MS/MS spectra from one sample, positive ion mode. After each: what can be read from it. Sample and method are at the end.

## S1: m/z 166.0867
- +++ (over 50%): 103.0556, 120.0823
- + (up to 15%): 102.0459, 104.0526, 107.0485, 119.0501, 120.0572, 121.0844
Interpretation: Ion formula probably C9H12NO2+. This scan alone may not settle the call. Elutes at 25 s.

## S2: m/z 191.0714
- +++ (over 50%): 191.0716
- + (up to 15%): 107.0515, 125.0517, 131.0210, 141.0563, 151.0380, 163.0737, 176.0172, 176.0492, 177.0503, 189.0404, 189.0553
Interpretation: The ion is C11H11O3+. This scan alone may not settle the call. Elutes at 215 s.

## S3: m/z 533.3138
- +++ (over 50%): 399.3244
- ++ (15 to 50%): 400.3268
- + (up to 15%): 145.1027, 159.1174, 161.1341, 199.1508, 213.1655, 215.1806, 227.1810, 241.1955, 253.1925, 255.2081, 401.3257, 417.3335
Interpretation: The ion is C27H49O8S+. Some main peaks are unassigned, so the spectrum may be mixed. Elutes at 289 s.

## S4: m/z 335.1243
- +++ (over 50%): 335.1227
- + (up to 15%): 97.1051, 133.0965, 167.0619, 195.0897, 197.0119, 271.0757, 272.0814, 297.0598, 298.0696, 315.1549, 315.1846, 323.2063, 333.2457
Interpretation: Ion formula probably C19H20NaO4+. This ion alone may not settle the call. Elutes at 376 s.

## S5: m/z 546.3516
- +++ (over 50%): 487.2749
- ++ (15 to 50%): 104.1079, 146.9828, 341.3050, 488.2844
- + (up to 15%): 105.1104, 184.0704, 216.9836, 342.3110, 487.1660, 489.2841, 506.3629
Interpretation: Tentatively the lipid LPC 18:0 (C26H54NO7P, [M+Na]+). Confidence 0.53. Elutes at 386 s.
Annotated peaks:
  487.2749 = C23H45NaO7P+
  341.3050 = C21H41O3+
  104.1079 = C5H14NO+

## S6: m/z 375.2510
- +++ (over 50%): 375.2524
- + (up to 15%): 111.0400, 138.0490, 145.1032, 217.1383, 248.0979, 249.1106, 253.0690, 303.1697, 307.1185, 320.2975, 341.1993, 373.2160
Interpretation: Ion formula probably C23H35O4+. This scan alone may not settle the call. Elutes at 388 s.

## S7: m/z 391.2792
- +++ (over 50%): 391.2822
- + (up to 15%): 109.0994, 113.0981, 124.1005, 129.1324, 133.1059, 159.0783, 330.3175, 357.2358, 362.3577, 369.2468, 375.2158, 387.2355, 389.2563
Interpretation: Reads as siloxane background ion. This scan alone may not settle the call. Confidence 0.90. Elutes at 411 s.

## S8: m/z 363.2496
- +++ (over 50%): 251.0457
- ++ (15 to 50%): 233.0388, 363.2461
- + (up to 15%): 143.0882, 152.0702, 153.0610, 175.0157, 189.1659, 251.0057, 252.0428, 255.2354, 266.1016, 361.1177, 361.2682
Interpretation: Ion formula probably C20H36NaO4+. This scan alone may not settle the call. Some main peaks are unassigned, so the spectrum may be mixed. Elutes at 417 s.

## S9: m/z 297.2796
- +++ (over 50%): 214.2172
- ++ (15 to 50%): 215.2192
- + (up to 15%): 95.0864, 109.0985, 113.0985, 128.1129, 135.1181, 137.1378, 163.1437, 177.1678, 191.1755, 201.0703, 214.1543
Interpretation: Ion formula probably C19H37O2+. This scan alone may not settle the call. Some main peaks are unassigned, so the spectrum may be mixed. Elutes at 437 s.

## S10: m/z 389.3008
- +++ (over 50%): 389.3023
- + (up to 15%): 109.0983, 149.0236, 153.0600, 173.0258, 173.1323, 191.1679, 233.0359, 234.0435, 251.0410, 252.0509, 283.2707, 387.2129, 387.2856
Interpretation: Ion formula probably C25H41O3+. This scan alone may not settle the call. Elutes at 450 s.

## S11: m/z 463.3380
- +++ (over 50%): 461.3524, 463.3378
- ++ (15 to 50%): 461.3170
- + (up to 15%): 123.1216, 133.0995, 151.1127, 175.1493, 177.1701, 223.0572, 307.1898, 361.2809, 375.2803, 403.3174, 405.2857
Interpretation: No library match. No formula scored well. Precursor loses C2H4O2 to 403.3174. Fragments with one fitting formula: 151.1127 C10H15O+. Elutes at 452 s.

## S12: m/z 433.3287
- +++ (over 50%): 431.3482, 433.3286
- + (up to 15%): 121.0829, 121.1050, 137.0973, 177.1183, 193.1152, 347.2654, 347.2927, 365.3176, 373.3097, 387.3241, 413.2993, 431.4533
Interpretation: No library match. No formula scored well. Precursor loses C2H4O2 to 373.3097. Fragments with one fitting formula: 137.0973 C9H13O+. Elutes at 461 s.

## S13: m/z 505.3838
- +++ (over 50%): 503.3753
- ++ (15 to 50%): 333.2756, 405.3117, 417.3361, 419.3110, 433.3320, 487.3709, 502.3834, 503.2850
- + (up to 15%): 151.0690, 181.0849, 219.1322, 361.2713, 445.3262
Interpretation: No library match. No formula scored well. Precursor loses H2O to 487.3709. Elutes at 464 s.

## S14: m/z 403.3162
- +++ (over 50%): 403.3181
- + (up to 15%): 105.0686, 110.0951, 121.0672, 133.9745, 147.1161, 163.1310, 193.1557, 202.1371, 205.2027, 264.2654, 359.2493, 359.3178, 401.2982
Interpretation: Ion formula probably C24H44NaO3+. This ion alone may not settle the call. Elutes at 465 s.

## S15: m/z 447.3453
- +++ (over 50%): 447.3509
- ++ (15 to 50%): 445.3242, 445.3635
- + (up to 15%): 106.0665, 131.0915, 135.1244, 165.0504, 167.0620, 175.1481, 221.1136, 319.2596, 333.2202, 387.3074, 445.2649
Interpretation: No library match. No formula scored well. Elutes at 468 s.

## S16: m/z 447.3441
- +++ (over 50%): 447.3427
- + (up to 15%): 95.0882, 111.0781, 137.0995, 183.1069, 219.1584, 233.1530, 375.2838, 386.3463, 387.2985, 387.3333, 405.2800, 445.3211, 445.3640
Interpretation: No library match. No formula scored well. Elutes at 470 s.

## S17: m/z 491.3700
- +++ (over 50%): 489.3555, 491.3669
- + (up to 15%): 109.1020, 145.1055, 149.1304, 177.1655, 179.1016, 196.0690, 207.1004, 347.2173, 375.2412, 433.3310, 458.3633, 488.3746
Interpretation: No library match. No formula scored well. Fragments with one fitting formula: 109.1020 C8H13+. Elutes at 473 s.

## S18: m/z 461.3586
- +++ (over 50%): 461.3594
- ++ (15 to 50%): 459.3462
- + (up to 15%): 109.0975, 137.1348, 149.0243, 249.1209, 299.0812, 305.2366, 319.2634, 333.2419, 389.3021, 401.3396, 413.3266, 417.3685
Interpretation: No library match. No formula scored well. Precursor loses CO2 to 417.3685, C2H4O2 to 401.3396. Elutes at 474 s.

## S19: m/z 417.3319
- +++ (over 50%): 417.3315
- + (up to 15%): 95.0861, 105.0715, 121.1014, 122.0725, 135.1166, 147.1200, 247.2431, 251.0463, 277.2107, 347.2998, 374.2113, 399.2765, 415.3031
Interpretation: Ion formula probably C27H45O3+. This scan alone may not settle the call. Elutes at 478 s.

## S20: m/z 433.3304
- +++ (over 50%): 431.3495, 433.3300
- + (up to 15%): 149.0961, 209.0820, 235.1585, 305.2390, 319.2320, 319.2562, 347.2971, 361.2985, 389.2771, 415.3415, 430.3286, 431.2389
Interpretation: Ion formula probably C27H45O4+. This ion alone may not settle the call. Elutes at 483 s.

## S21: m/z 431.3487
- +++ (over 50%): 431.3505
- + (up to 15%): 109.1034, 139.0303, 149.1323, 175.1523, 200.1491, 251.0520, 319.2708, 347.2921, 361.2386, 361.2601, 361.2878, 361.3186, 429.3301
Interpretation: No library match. No formula scored well. Fragments with one fitting formula: 149.1323 C11H17+. Elutes at 485 s.

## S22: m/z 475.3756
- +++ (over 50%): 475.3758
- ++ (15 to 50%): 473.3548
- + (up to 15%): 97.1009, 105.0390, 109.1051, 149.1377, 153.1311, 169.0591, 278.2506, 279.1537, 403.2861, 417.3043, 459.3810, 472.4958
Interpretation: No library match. No formula scored well. Fragments with one fitting formula: 97.1009 C7H13+. Elutes at 487 s.

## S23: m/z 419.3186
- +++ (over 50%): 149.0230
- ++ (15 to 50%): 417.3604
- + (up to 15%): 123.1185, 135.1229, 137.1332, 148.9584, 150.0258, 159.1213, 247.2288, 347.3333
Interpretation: Ion formula probably C26H43O4+. This scan alone may not settle the call. Confidence 0.58. Elutes at 509 s.
Candidates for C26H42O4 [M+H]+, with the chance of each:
  Diisononyl phthalate, CC(C)CCCCCCOC(=O)c1ccccc1C(=O)OCCCCCCC(C)C (0.09)
  Octyl decyl phthalate, CCCCCCCCCCOC(=O)c1ccccc1C(=O)OCCCCCCCC (0.03)
  none of these (0.88)
Annotated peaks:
  149.0230 = C8H5O3+

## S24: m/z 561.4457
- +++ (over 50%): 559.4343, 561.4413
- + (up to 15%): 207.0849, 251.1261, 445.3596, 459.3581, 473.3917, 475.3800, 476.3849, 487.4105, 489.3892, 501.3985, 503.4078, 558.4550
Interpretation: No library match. Ranked ion formulas (unconfirmed): C30H61N2O7+, score 0.09. Elutes at 511 s.

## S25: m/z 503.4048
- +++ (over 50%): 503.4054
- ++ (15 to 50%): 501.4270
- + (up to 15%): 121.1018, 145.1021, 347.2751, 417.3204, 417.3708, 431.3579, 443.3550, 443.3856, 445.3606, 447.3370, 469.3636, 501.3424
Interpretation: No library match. No formula scored well. Fragments with one fitting formula: 145.1021 C11H13+, 121.1018 C9H13+. Elutes at 517 s.

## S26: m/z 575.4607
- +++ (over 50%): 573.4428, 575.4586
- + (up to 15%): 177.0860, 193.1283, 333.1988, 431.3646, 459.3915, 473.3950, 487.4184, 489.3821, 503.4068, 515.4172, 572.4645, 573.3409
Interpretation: Ion formula probably C34H64NaO5+. This ion alone may not settle the call. Elutes at 518 s.

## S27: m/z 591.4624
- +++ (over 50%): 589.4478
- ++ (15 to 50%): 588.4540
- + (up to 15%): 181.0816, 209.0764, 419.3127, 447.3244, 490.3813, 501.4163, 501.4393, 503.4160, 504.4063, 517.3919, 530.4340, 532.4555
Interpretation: Ion formula probably C36H63O6+. This scan alone may not settle the call. Elutes at 518 s.

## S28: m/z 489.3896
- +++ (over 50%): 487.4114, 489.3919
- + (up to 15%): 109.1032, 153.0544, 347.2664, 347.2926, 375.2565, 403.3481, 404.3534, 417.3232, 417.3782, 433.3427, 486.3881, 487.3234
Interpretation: Ion formula probably C29H54NaO4+. This ion alone may not settle the call. Elutes at 526 s.

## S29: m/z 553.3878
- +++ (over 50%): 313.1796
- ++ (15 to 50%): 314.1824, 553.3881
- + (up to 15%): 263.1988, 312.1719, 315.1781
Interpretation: Likely formula C30H58O5S ([M+Na]+, ion C30H58NaO5S+). Confidence 0.71. Elutes at 530 s.
Candidates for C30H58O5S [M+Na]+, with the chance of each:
  Didodecyl 3,3'-sulphinylbispropionate, CCCCCCCCCCCCOC(=O)CC[S+]([O-])CCC(=O)OCCCCCCCCCCCC (0.37)
  none of these (0.63)
Annotated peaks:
  553.3881 = C30H58NaO5S+ precursor
  313.1796 = C15H30NaO3S+

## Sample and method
Source given for the study: animalia
Acquired on: maXis
Preparation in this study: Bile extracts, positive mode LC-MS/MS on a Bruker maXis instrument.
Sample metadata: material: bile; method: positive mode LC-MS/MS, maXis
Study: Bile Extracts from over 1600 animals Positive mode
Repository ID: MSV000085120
